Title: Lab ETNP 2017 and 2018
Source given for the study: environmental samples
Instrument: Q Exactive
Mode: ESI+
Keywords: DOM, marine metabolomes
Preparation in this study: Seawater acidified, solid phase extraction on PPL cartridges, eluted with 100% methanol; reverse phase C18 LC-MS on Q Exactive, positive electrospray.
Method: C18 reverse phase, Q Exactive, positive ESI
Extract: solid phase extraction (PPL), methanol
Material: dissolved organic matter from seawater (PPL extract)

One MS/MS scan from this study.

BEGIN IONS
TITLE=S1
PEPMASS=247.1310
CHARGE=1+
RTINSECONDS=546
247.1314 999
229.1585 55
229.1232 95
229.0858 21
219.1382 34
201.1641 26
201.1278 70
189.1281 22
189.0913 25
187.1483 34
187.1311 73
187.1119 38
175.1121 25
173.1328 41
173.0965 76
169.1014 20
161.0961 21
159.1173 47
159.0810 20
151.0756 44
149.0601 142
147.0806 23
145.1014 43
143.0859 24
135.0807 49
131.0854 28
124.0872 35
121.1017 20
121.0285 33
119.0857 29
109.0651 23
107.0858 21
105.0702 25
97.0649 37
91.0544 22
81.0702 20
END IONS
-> C13H20NaO3+; most likely C13H20O3 as [M+Na]+. No structure assigned. Another ion of the same compound would help confirm this.
Peak formulas, by exact mass: 81.0702 C6H9+; 91.0544 C7H7+; 97.0649 C6H9O+; 105.0702 C8H9+; 107.0858 C8H11+; 109.0651 C7H9O+; 119.0857 C9H11+; 121.0285 C7H5O2+; 121.1017 C9H13+; 131.0854 C10H11+; 135.0807 C9H11O+; 143.0859 C11H11+; 145.1014 C11H13+; 147.0806 C10H11O+; 149.0601 C9H9O2+; 151.0756 C9H11O2+; 159.0810 C11H11O+; 159.1173 C12H15+; 161.0961 C11H13O+; 169.1014 C13H13+; 173.0965 C12H13O+; 173.1328 C13H17+; 175.1121 C12H15O+; 187.1119 C13H15O+; 189.1281 C13H17O+; 247.1314 C13H20NaO3+ (precursor)
